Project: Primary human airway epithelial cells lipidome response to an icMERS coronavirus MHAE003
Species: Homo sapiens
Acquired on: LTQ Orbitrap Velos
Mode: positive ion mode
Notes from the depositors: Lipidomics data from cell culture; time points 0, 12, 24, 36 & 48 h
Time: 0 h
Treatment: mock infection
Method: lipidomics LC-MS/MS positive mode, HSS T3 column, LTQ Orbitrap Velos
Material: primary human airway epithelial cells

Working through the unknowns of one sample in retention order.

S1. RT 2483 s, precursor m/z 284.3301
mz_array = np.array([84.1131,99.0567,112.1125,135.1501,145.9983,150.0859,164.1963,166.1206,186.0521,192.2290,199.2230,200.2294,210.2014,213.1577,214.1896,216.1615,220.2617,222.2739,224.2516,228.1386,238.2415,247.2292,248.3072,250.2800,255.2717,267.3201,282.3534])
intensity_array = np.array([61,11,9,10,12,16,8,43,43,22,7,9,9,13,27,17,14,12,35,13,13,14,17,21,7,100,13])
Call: Best ion formula, uncertain: C19H42N+. Much of the strong signal is not assigned to this ion.

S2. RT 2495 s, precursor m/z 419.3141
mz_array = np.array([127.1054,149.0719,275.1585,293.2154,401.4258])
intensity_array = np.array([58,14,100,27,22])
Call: The ion is C26H43O4+. This scan alone may not settle the call. Much of the strong signal is not assigned to this ion.

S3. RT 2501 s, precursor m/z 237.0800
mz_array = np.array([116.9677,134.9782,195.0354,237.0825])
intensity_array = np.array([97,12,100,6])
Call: Probably not a sample metabolite as such: calcium adduct ion, CaC8H21O3S+.

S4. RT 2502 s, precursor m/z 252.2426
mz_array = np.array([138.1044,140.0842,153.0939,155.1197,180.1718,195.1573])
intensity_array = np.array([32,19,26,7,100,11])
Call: The ion is C15H30N3+. This scan alone may not settle the call. Much of the strong signal is not assigned to this ion.

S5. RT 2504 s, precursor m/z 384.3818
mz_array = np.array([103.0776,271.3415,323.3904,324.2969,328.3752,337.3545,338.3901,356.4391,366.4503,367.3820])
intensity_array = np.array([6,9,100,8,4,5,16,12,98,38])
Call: Best ion formula, uncertain: C24H50NO2+. Much of the strong signal is not assigned to this ion.

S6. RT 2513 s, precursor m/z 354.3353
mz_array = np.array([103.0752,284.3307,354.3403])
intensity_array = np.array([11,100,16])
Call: C22H44NO2+; most likely C22H43NO2 as [M+H]+. No structure assigned.
Assigned peaks: m/z 103.0752 C5H11O2+; m/z 284.3307 C19H42N+ (C3H2O2 lost)

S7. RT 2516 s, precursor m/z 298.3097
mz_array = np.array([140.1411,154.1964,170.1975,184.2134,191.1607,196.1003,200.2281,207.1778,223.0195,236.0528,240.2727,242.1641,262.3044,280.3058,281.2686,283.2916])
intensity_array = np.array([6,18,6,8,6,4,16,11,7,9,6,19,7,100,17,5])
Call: Best ion formula, uncertain: C19H40NO+. Much of the strong signal is not assigned to this ion.

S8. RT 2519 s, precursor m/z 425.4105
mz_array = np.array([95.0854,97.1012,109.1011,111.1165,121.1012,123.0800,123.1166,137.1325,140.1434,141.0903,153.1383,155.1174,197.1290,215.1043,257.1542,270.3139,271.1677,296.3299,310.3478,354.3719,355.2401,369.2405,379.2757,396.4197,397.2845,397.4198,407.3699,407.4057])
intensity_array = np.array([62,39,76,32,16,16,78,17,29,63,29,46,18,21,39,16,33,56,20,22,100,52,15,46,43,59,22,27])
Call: Low-mass fragments fit 153.1383 C9H17N2+, 140.1434 C9H18N+, 137.1325 C10H17+, 123.1166 C9H15+, 121.1012 C9H13+, 111.1165 C8H15+, 109.1011 C8H13+, 97.1012 C7H13+, 95.0854 C7H11+. No confident formula. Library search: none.

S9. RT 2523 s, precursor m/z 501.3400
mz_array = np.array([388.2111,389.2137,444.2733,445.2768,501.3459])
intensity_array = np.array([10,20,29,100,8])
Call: Losses from the precursor: C4H8 to 445.2768. Ranked ion formulas (unconfirmed): C27H49O8+ (score 0.57, explains 74%). If right, neutral C27H48O8, [M+H]+. Assuming C27H49O8+: main product ions: 445.2768 C23H41O8+, 389.2137 C19H33O8+. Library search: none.

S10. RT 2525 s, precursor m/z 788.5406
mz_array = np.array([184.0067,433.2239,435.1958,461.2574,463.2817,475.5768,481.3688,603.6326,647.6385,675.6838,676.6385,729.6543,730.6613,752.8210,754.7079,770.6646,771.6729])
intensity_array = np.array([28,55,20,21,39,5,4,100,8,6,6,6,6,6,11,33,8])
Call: Best ion formula, uncertain: C42H79NO10P+.

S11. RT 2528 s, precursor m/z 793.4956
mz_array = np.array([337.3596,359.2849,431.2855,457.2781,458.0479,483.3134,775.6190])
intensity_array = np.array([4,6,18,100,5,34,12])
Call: Best ion formula, uncertain: C42H75NaO10P+. Another ion of the same compound would help confirm this.

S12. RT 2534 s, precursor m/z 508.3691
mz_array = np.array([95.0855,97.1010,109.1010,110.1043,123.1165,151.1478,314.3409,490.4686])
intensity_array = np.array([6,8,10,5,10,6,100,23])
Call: Low-mass fragments fit 151.1478 C11H19+, 123.1165 C9H15+, 109.1010 C8H13+, 97.1010 C7H13+, 95.0855 C7H11+. No confident formula. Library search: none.

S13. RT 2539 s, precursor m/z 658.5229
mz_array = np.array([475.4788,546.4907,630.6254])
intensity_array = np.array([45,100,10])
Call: Likely inorganic or metal-containing ion. This scan alone may not settle the call.

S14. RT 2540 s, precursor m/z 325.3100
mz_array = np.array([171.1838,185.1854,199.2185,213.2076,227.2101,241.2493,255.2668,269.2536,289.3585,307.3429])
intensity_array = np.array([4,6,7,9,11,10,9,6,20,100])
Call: The ion is C21H41O2+. This scan alone may not settle the call. Much of the strong signal is not assigned to this ion.

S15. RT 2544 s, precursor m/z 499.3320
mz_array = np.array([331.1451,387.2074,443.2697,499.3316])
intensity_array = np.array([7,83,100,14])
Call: Best ion formula, uncertain: C31H48O3P+. Likely class: Benzene and substituted derivatives.
Assigned peaks: m/z 331.1451 C19H24O3P+; m/z 387.2074 C23H32O3P+; m/z 443.2697 C27H40O3P+ (C4H8 lost); m/z 499.3316 C31H48O3P+ (precursor)
